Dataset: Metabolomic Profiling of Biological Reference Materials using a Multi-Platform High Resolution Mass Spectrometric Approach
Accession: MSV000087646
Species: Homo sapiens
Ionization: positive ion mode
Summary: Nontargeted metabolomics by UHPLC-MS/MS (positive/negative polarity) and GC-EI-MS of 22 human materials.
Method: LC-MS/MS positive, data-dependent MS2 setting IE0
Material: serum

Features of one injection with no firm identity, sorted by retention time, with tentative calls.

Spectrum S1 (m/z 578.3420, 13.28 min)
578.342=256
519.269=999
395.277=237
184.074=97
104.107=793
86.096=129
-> A weak lead: LPC 18:0;O2, C26H54NO9P, [M+Na]+. Confidence 0.62.
Fragment ions: 86.096 = C5H12N+; 104.107 = C5H14NO+; 395.277 = C21H40NaO5+ loss of C5H14NO4P; 519.269 = C23H45NaO9P+ loss of C3H9N; 578.342 = C26H54NNaO9P+ (precursor)

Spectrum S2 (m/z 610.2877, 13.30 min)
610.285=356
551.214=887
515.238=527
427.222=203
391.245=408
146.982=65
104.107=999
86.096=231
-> Precursor loses C3H9N to 551.214. By mass alone: 104.107 C5H14NO+, 86.096 C5H12N+. Often a marker: 104.107 (choline); isomers are possible. No confident formula. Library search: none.

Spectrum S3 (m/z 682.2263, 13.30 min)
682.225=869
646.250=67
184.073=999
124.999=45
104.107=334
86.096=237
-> By mass alone: 104.107 C5H14NO+, 86.096 C5H12N+. Often a marker: 104.107 (choline); isomers are possible. No confident formula. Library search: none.

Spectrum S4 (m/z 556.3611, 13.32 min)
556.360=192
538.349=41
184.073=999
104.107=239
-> A weak lead: LPC 18:0;O2, C26H54NO9P, [M+H]+. Confidence 0.79.
Fragment ions: 104.107 = C5H14NO+; 184.073 = C5H15NO4P+; 538.349 = C26H53NO8P+ loss of H2O; 556.360 = C26H55NO9P+ (precursor)

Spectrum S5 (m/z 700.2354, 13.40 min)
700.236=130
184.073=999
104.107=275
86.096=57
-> Candidate ion formulas, none certain: C36H39NNaO12+, score 0.78; C33H38N3O14+, score 0.08. Top candidate: [M+Na]+ of C36H39NO12. If C36H39NNaO12+: assigned ions: 184.073 C10H11NNaO+, 104.107 C5H14NO+, 86.096 C5H12N+. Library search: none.

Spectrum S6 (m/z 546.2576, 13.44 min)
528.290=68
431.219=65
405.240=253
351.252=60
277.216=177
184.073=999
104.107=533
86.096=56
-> Precursor loses C2H8NO4P to 405.240. By mass alone: 104.107 C5H14NO+, 86.096 C5H12N+. Often a marker: 104.107 (choline); isomers are possible. No confident formula. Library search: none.

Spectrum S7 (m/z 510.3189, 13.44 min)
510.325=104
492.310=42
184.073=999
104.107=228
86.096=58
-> A weak lead: LPC 16:1;O, C24H48NO8P, [M+H]+. Confidence 0.95.
Fragment ions: 86.096 = C5H12N+; 104.107 = C5H14NO+; 184.073 = C5H15NO4P+; 510.325 = C24H49NO8P+ (precursor)

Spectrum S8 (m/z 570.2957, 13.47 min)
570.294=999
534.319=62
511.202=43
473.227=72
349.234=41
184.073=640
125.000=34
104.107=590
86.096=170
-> By mass alone: 104.107 C5H14NO+, 86.096 C5H12N+. Often a marker: 104.107 (choline); isomers are possible. No confident formula. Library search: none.

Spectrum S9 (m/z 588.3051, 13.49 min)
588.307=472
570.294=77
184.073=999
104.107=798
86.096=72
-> By mass alone: 104.107 C5H14NO+, 86.096 C5H12N+. Often a marker: 104.107 (choline); isomers are possible. No confident formula. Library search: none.

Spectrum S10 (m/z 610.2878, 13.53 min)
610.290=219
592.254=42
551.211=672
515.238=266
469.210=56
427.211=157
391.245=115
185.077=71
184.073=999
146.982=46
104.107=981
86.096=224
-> By mass alone: 104.107 C5H14NO+, 86.096 C5H12N+. Often a marker: 104.107 (choline); isomers are possible. No confident formula. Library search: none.

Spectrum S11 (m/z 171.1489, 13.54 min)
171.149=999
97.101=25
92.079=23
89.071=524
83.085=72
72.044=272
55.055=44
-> C9H19N2O+; most likely C9H18N2O as [M+H]+. No structure assigned. Confidence 0.89.
Fragment ions: 55.055 = C4H7+ loss of C5H12N2O; 72.044 = C3H6NO+ loss of C6H13N; 83.085 = C6H11+ loss of C3H8N2O; 89.071 = C3H9N2O+ loss of C6H10; 97.101 = C7H13+ loss of C2H6N2O; 171.149 = C9H19N2O+ (precursor)
Candidates for C9H18N2O [M+H]+, with the chance of each: 3-Cyclohexyl-1,1-dimethylurea, CN(C)C(=O)NC1CCCCC1 0.28; other 0.72

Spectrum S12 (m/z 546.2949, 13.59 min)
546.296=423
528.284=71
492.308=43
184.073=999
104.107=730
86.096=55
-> By mass alone: 104.107 C5H14NO+, 86.096 C5H12N+. Often a marker: 104.107 (choline); isomers are possible. No confident formula. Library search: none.

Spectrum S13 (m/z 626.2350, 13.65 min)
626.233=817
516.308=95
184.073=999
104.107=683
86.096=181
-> By mass alone: 104.107 C5H14NO+, 86.096 C5H12N+. Often a marker: 104.107 (choline); isomers are possible. No confident formula. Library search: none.

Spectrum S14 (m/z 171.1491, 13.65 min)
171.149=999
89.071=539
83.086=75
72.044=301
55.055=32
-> C9H19N2O+; most likely C9H18N2O as [M+H]+. No structure assigned. Confidence 0.90.
Fragment ions: 55.055 = C4H7+ loss of C5H12N2O; 72.044 = C3H6NO+ loss of C6H13N; 83.086 = C6H11+ loss of C3H8N2O; 89.071 = C3H9N2O+ loss of C6H10; 171.149 = C9H19N2O+ (precursor)
Candidates for C9H18N2O [M+H]+, with the chance of each: 3-Cyclohexyl-1,1-dimethylurea, CN(C)C(=O)NC1CCCCC1 0.28; other 0.72

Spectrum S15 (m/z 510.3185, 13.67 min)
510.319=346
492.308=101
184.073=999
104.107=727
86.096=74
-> A weak lead: LPC 16:1;O, C24H48NO8P, [M+H]+. Confidence 0.95.
Fragment ions: 86.096 = C5H12N+; 104.107 = C5H14NO+; 184.073 = C5H15NO4P+; 492.308 = C24H47NO7P+ loss of H2O; 510.319 = C24H49NO8P+ (precursor)

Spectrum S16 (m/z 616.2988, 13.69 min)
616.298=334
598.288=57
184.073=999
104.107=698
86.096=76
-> Candidate ion formulas, none certain: C33H43N3NaO7+, score 0.80. Top candidate: [M+Na]+ of C33H43N3O7. If C33H43N3NaO7+: fragments: 598.288 C33H41N3NaO6+, 184.073 C10H11NNaO+, 104.107 C5H14NO+, 86.096 C5H12N+. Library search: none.

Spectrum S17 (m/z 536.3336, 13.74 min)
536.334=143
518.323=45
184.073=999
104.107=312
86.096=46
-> A weak lead: LPC 18:2;O, C26H50NO8P, [M+H]+. Confidence 0.95.
Fragment ions: 86.096 = C5H12N+; 104.107 = C5H14NO+; 184.073 = C5H15NO4P+; 518.323 = C26H49NO7P+ loss of H2O; 536.334 = C26H51NO8P+ (precursor)

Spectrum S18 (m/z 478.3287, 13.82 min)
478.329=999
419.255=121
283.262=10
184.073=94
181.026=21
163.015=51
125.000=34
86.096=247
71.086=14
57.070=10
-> A weak lead: LPC 16:0, C24H50NO7P, [M+H-H2O]+. Confidence 0.55.
Fragment ions: 57.070 = C4H9+; 71.086 = C5H11+; 86.096 = C5H12N+; 125.000 = C2H6O4P+; 163.015 = C5H8O4P+; 181.026 = C5H10O5P+; 184.073 = C5H15NO4P+; 283.262 = C18H35O2+ loss of C6H14NO4P; 419.255 = C21H40O6P+ loss of C3H9N; 478.329 = C24H49NO6P+ (precursor)

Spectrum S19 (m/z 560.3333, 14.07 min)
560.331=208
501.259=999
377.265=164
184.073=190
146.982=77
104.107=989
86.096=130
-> Likely the lipid LPC 18:1;O (C26H52NO8P, [M+Na]+). Confidence 0.88.
Fragment ions: 86.096 = C5H12N+; 104.107 = C5H14NO+; 146.982 = C2H5NaO4P+; 377.265 = C21H38NaO4+ loss of C5H14NO4P; 501.259 = C23H43NaO8P+ loss of C3H9N; 560.331 = C26H52NNaO8P+ (precursor)

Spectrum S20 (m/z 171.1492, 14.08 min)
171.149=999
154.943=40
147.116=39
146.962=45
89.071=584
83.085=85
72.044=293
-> C9H19N2O+; most likely C9H18N2O as [M+H]+. No structure assigned. Confidence 0.89.
Fragment ions: 72.044 = C3H6NO+ loss of C6H13N; 83.085 = C6H11+ loss of C3H8N2O; 89.071 = C3H9N2O+ loss of C6H10; 171.149 = C9H19N2O+ (precursor)
Candidates for C9H18N2O [M+H]+, with the chance of each: 3-Cyclohexyl-1,1-dimethylurea, CN(C)C(=O)NC1CCCCC1 0.28; other 0.72

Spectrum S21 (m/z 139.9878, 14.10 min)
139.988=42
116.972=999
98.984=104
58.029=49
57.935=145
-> Likely inorganic or metal-containing ion. A better scan would help confirm this. Confidence 0.78.

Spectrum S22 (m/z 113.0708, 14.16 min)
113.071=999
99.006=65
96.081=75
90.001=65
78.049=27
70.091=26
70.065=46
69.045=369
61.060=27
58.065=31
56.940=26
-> C5H9N2O+; most likely C5H8N2O as [M+H]+. No structure assigned. Confidence 0.86.
Fragment ions: 58.065 = C3H8N+ loss of C2HNO; 69.045 = C3H5N2+ loss of C2H4O; 70.065 = C4H8N+ loss of HNCO; 113.071 = C5H9N2O+ (precursor)
Candidates for C5H8N2O [M+H]+, with the chance of each: OCCn1ccnc1 0.45; other 0.55

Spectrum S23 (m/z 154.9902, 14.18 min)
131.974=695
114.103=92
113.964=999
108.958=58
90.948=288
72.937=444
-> Likely inorganic or metal-containing ion. Confidence 0.80.

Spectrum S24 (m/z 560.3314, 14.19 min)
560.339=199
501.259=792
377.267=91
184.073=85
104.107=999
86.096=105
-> Likely the lipid LPC 18:1;O (C26H52NO8P, [M+Na]+). Confidence 0.88.
Fragment ions: 86.096 = C5H12N+; 104.107 = C5H14NO+; 377.267 = C21H38NaO4+ loss of C5H14NO4P; 501.259 = C23H43NaO8P+ loss of C3H9N; 560.339 = C26H52NNaO8P+ (precursor)

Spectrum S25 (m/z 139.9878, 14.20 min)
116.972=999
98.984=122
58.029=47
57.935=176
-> Likely inorganic or metal-containing ion. A better scan would help confirm this. Confidence 0.78.

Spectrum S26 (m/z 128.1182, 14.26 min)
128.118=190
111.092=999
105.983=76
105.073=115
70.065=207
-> C6H14N3+; most likely C6H13N3 as [M+H]+. No structure assigned. Confidence 0.89.
Fragment ions: 70.065 = C4H8N+ loss of C2H6N2; 111.092 = C6H11N2+ loss of NH3; 128.118 = C6H14N3+ (precursor)
Candidates for C6H13N3 [M+H]+, with the chance of each: 2-[(5S)-2-methyl-4,5-dihydro-1H-imidazol-5-yl]ethanamine, CC1=NCC(CCN)N1 0.12; 2,3,3a,4,5,6,7,7a-octahydro-1H-benzotriazole, C1CCC2NNNC2C1 0.04; other 0.84

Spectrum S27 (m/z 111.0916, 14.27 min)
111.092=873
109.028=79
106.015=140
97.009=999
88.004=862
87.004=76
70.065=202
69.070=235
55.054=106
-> Tentative composition C6H11N2+. Some main peaks are unassigned, so the spectrum may be mixed.

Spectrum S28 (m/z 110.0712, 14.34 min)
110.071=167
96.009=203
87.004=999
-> Tentative composition C5H8N3+. A better scan would help confirm this. Some main peaks are unassigned, so the spectrum may be mixed.

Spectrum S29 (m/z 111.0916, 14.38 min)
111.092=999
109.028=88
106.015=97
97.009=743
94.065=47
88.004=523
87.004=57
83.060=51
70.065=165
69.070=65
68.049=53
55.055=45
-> The ion is C6H11N2+. A better scan would help confirm this. Some main peaks are unassigned, so the spectrum may be mixed.
